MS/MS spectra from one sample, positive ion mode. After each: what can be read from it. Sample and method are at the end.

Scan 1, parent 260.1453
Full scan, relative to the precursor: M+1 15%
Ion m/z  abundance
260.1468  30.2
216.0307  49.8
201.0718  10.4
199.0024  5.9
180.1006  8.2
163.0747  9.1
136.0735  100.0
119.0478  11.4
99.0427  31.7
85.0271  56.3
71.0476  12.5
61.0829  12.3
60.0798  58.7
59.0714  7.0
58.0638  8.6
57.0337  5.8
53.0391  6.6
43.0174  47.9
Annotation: A weak lead: CAR 5:1;O, C12H21NO5, [M+H]+. (p = 0.67). RT = 268 s Collision energy 20.
Fragment ions: 260.1468: precursor; 180.1006: C10H14NO2+ (loss of C2H8O3); 163.0747: C10H11O2+ (loss of C2H11NO3); 136.0735: C8H10NO+; 119.0478: C8H7O+; 99.0427: C5H7O2+; 85.0271: C4H5O2+; 71.0476: C4H7O+; 60.0798: C3H10N+; 58.0638: C3H8N+; 57.0337: C3H5O+; 53.0391: C4H5+; 43.0174: C2H3O+

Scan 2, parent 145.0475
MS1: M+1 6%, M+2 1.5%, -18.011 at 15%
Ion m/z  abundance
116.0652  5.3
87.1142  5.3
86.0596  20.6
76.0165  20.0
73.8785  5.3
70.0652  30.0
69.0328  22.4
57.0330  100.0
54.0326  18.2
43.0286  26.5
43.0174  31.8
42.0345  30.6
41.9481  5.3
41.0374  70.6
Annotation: Low-mass fragments fit 57.0330 C3H5O+, 54.0326 C3H4N+, 43.0174 C2H3O+, 42.0345 C2H4N+, 41.0374 C3H5+. No formula scored well. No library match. RT = 269 s Collision energy 20.

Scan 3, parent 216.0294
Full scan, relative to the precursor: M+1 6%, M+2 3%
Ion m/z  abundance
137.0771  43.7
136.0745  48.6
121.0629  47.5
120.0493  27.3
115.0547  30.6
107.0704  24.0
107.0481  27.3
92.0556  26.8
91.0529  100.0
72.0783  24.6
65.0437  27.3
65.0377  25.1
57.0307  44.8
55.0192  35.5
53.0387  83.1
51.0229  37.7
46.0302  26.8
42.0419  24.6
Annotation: Losses from the precursor: SO3 to 136.0745. Low-mass fragments fit 55.0192 C3H3O+. Tentative formulas, best first: C8H10NO4S+ (51% of fragment height). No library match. RT = 268 s Collision energy 20.

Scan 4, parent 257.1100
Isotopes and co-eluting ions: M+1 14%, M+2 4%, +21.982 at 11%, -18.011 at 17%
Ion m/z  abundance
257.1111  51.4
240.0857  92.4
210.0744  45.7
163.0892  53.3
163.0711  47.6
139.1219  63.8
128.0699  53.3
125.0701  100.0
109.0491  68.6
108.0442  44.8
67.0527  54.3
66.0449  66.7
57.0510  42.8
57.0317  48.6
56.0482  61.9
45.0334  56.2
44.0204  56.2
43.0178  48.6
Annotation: Ion formula probably C11H17N2O5+. This scan alone may not settle the call. (p = 0.82). RT = 268 s Collision energy 20.
Fragment ions: 257.1111: precursor; 240.0857: C11H14NO5+ (loss of NH3); 210.0744: C10H12NO4+ (loss of CH5NO); 163.0711: C5H11N2O4+ (loss of C6H6O); 139.1219: C8H15N2+; 128.0699: C6H10NO2+; 125.0701: C6H9N2O+; 109.0491: C3H9O4+; 108.0442: C6H6NO+; 67.0527: C5H7+; 57.0317: C3H5O+; 56.0482: C3H6N+; 45.0334: C2H5O+; 43.0178: C2H3O+
Candidates for C11H16N2O5 [M+H]+, with the chance of each: 1-(beta-Ribofuranosyl)-1,4-dihydronicotinamide, NC(=O)C1=CN(C2OC(CO)C(O)C2O)C=CC1, p=0.28; NC(=O)C1=CN(C2OC(CO)C(O)C2O)CC=C1, p=0.07; NC(=O)C1=CC=CN(C2OC(CO)C(O)C2O)C1, p=0.04; not listed, p=0.61

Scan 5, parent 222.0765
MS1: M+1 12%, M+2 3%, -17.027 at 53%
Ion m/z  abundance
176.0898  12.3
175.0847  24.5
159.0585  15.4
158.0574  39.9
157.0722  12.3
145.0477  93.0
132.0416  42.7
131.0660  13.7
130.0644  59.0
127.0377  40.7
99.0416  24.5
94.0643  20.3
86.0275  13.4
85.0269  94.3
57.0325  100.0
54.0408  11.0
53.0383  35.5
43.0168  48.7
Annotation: Low-mass fragments fit 57.0325 C3H5O+, 43.0168 C2H3O+. Tentative formulas, best first: C11H12NO4+ (72% of fragment height); C8H16NO4S+ (73% of fragment height). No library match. RT = 269 s Collision energy 20.

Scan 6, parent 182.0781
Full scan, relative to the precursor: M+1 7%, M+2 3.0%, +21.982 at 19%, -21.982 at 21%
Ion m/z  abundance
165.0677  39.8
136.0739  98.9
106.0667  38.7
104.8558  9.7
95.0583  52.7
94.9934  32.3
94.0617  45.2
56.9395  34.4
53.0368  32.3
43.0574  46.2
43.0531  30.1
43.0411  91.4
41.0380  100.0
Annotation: Ion formula C9H12NO3+; adduct and structure open. This scan alone may not settle the call. (p = 0.95). RT = 268 s Collision energy 20.
Fragment ions: 136.0739: C8H10NO+ (loss of CH2O2); 53.0368: C4H5+; 43.0531: C3H7+; 41.0380: C3H5+
Candidates for C9H11NO3 [M+H]+, with the chance of each: Tyrosine, NC(Cc1ccc(O)cc1)C(=O)O, p=0.21; not listed, p=0.79

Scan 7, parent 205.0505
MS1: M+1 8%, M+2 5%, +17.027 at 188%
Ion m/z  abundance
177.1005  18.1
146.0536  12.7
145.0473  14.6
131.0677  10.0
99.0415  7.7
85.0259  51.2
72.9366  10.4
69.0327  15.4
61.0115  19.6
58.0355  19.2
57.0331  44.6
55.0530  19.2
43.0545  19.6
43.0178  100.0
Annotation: Low-mass fragments fit 57.0331 C3H5O+, 55.0530 C4H7+, 43.0178 C2H3O+. No formula scored well. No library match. RT = 270 s Collision energy 20.

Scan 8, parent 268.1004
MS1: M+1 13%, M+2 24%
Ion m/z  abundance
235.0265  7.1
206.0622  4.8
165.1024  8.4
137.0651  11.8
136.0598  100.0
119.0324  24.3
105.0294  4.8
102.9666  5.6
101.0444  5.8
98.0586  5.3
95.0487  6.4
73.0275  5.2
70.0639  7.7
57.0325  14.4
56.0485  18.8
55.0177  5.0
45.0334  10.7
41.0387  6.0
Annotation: Ion formula probably C10H14N5O4+. Class: Purine nucleosides. (p = 0.87). RT = 269 s Collision energy 20.
Fragment ions: 165.1024: C9H13N2O+; 119.0324: C4H7O4+; 105.0294: C2H5N2O3+; 98.0586: C5H8NO+; 95.0487: C6H7O+; 73.0275: C3H5O2+; 70.0639: C4H8N+; 57.0325: C3H5O+; 56.0485: C3H6N+; 55.0177: C3H3O+; 45.0334: C2H5O+; 41.0387: C3H5+
Candidates for C10H13N5O4 [M+H]+, with the chance of each: Adenosine, Nc1ncnc2c1ncn2C1OC(CO)C(O)C1O, p=0.25; not listed, p=0.75

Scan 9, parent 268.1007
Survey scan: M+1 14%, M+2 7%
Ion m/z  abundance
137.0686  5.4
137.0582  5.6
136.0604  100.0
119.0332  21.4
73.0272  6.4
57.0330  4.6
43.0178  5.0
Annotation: Likely Adenosine, Nc1ncnc2c1ncn2C1OC(CO)C(O)C1O (C10H13N5O4, [M+H]+). (p = 0.74). RT = 269 s Collision energy 20.
Fragment ions: 73.0272: C3H5O2+; 57.0330: C3H5O+; 43.0178: C2H3O+
Candidates for C10H13N5O4 [M+H]+, with the chance of each: Adenosine, Nc1ncnc2c1ncn2C1OC(CO)C(O)C1O, p=0.74; not listed, p=0.26

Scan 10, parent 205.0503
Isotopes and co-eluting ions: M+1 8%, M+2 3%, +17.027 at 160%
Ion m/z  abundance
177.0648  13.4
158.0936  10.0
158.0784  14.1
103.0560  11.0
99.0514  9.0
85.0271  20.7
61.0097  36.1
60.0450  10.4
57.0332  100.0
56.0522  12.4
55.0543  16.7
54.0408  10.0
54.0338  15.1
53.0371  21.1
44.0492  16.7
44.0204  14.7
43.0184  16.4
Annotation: Low-mass fragments fit 60.0450 C2H6NO+, 57.0332 C3H5O+, 54.0338 C3H4N+, 44.0492 C2H6N+, 43.0184 C2H3O+. No formula scored well. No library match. RT = 270 s Collision energy 20.

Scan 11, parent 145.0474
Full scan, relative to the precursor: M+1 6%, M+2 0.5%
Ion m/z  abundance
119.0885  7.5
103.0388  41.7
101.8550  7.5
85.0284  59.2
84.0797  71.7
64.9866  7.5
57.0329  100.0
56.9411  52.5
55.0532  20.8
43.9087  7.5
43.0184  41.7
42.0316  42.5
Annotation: Low-mass fragments fit 57.0329 C3H5O+, 55.0532 C4H7+. No formula scored well. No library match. RT = 268 s Collision energy 20.

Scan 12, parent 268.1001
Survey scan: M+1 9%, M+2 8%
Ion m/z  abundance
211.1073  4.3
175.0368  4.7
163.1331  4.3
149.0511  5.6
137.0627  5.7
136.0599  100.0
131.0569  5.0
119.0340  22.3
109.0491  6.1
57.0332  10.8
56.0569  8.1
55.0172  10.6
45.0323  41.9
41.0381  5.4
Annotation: Tentatively Adenosine, Nc1ncnc2c1ncn2C1OC(CO)C(O)C1O or a related isomer (C10H13N5O4, [M+H]+). Class: Purine nucleosides. (p = 0.63). RT = 269 s Collision energy 20.
Fragment ions: 57.0332: C3H5O+; 55.0172: C3H3O+; 45.0323: C2H5O+; 41.0381: C3H5+
Candidates for C10H13N5O4 [M+H]+, with the chance of each: Adenosine, Nc1ncnc2c1ncn2C1OC(CO)C(O)C1O, p=0.43; not listed, p=0.57

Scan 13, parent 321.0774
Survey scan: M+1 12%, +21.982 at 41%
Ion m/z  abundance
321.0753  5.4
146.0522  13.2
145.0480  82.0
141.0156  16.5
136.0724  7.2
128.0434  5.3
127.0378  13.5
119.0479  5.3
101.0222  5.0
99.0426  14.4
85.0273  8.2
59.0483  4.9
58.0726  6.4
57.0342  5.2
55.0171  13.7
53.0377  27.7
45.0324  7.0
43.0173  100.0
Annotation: Ion C12H17O10+, likely [M+H]+ of C12H16O10; structure open. (p = 0.79). RT = 269 s Collision energy 20.
Fragment ions: 145.0480: C6H9O4+; 127.0378: C6H7O3+; 119.0479: C8H7O+; 101.0222: C4H5O3+; 99.0426: C5H7O2+; 85.0273: C4H5O2+; 59.0483: C3H7O+; 57.0342: C3H5O+; 55.0171: C3H3O+; 53.0377: C4H5+; 45.0324: C2H5O+; 43.0173: C2H3O+

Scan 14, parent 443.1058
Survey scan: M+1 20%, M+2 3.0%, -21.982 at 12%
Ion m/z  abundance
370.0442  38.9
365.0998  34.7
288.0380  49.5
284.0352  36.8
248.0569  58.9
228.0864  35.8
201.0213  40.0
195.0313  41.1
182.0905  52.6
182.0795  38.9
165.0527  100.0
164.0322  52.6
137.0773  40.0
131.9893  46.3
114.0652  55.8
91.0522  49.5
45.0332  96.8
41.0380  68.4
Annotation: Low-mass fragments fit 45.0332 C2H5O+, 41.0380 C3H5+. No formula scored well. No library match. RT = 268 s Collision energy 20.

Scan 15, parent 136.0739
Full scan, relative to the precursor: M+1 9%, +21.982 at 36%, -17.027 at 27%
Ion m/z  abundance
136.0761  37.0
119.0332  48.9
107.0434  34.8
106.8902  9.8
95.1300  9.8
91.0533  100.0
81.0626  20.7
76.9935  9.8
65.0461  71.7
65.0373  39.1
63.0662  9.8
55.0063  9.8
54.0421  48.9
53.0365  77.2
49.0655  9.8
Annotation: Ion formula probably C8H10NO+. RT = 268 s Collision energy 20.

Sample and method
Organism or sample type: Homo sapiens
Instrument: Bruker TIMS tof MS
Extract: FASP filtrate
Material: urine
Sample: sample source: Urine; factor: Metabolite peak Area; chromatography: Reversed phase; Bruker Intensity Solo 1.8 C18-2 (2.1 × 100 mm 1.8 μm 90 Å)
Project: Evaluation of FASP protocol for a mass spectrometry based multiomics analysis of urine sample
